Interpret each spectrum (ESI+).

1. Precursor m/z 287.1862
tall (> 50 %): m/z 121.1011 [C9H13+],139.1117 [C9H15O+]
medium (10–50 %): m/z 79.0544 [C6H7+],81.0700 [C6H9+],93.0699 [C7H9+],95.0855 [C7H11+],97.0648 [C6H9O+],97.1012 [C7H13+],107.0855 [C8H11+],111.1167 [C8H15+],131.0854 [C10H11+],149.0961 [C10H13O+],185.1171 [C10H17O3+],203.1276 [C10H19O4+],231.1590 [C12H23O4+],287.1856 [precursor]
short (≤ 10 %): m/z 83.0492 [C5H7O+],167.1066 [C10H15O2+]
Interpretation: Likely formula C15H26O5 ([M+H]+, ion C15H27O5+). It comes off at 262 s.

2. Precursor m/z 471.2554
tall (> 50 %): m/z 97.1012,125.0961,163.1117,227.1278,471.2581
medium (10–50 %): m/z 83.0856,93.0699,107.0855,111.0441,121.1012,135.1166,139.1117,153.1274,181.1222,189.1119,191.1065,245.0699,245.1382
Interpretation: Fragments with one fitting formula: 163.1117 C11H15O+, 153.1274 C10H17O+, 139.1117 C9H15O+, 135.1166 C10H15+, 121.1012 C9H13+, 111.0441 C6H7O2+, 107.0855 C8H11+, 97.1012 C7H13+, 93.0699 C7H9+, 83.0856 C6H11+. It comes off at 262 s.

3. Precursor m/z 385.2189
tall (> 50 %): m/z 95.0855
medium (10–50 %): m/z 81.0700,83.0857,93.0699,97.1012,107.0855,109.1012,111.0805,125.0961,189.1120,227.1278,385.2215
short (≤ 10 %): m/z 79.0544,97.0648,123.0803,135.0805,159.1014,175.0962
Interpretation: Fragments with one fitting formula: 159.1014 C8H15O3+, 135.0805 C9H11O+, 123.0803 C8H11O+, 111.0805 C7H11O+, 109.1012 C8H13+, 107.0855 C8H11+, 97.1012 C7H13+, 97.0648 C6H9O+, 95.0855 C7H11+, 93.0699 C7H9+, 83.0857 C6H11+, 81.0700 C6H9+, 79.0544 C6H7+. Tentative formulas, best first: C18H34NaO7+ (100% of fragment height). It comes off at 262 s.

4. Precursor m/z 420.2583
tall (> 50 %): m/z 95.0855 [C7H11+],125.0961,227.1278 [C12H19O4+],385.2218 [C20H33O7+]
medium (10–50 %): m/z 83.0858 [C6H11+],97.1012 [C7H13+],107.0856 [C8H11+],109.1012 [C8H13+],111.0804 [C7H11O+],159.1016 [C8H15O3+],171.1019 [C9H15O3+],175.0966 [C8H15O4+],189.1119 [C9H17O4+],213.1121 [C11H17O4+],215.1278 [C11H19O4+],229.1427 [C12H21O4+],231.1227 [C11H19O5+],245.1382 [C12H21O5+]
Interpretation: Ion formula probably C20H38NO8+. It comes off at 263 s.

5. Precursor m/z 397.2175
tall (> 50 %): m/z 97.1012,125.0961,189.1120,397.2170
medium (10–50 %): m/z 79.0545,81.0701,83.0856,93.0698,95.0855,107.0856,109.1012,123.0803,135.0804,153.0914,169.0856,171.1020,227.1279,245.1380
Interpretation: Tentative formulas, best first: C18H38O5PS+ (100% of fragment height). Top candidate: [M+H]+ of C18H37O5PS. If C18H38O5PS+: assigned ions: 153.0914 C9H13O2+, 135.0804 C9H11O+, 123.0803 C8H11O+, 109.1012 C8H13+, 107.0856 C8H11+, 97.1012 C7H13+, 95.0855 C7H11+, 93.0698 C7H9+, 83.0856 C6H11+, 81.0701 C6H9+, 79.0545 C6H7+. It comes off at 263 s.

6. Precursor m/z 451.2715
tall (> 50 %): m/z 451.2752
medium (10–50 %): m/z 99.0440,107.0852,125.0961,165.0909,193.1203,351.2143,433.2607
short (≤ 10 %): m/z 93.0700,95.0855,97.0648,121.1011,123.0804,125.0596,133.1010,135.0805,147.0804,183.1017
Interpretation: Ion formula probably C21H40NO9+. The selected precursor is its M+1 isotope peak. It comes off at 265 s.

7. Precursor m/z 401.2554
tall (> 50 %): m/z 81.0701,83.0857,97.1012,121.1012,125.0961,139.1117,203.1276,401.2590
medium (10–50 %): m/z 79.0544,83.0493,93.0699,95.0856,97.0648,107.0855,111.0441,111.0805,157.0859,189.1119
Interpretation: Fragments with one fitting formula: 157.0859 C8H13O3+, 139.1117 C9H15O+, 121.1012 C9H13+, 111.0805 C7H11O+, 111.0441 C6H7O2+, 107.0855 C8H11+, 97.1012 C7H13+, 97.0648 C6H9O+, 95.0856 C7H11+, 93.0699 C7H9+, 83.0857 C6H11+, 83.0493 C5H7O+, 81.0701 C6H9+, 79.0544 C6H7+. Tentative formulas, best first: C22H33N4O3+ (89% of fragment height); C20H38N2O4P+ (100% of fragment height). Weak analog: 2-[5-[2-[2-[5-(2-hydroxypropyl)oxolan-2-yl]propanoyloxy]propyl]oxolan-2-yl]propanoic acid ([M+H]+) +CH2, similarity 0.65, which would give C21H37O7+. It comes off at 266 s.

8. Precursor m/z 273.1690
tall (> 50 %): m/z 97.1011 [C7H13+],107.0855 [C8H11+],125.0960
medium (10–50 %): m/z 79.0544 [C6H7+],81.0702 [C6H9+],83.0856 [C6H11+],93.0699 [C7H9+],105.0699 [C8H9+],131.0855 [C10H11+],135.0802 [C9H11O+],135.1167 [C10H15+],145.1014 [C11H13+],153.0909 [C9H13O2+],163.1114 [C11H15O+],181.1218 [C11H17O2+],189.1122 [C9H17O4+],217.1433 [C11H21O4+],227.1279 [C12H19O4+]
Interpretation: Ion formula probably C14H25O5+. It comes off at 267 s.

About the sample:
Source given for the study: Homo sapiens
Mass spectrometer: Q Exactive
Setting: house
Material: surface swab
Extract: ethanol
Project: Homechem LCMS data
Repository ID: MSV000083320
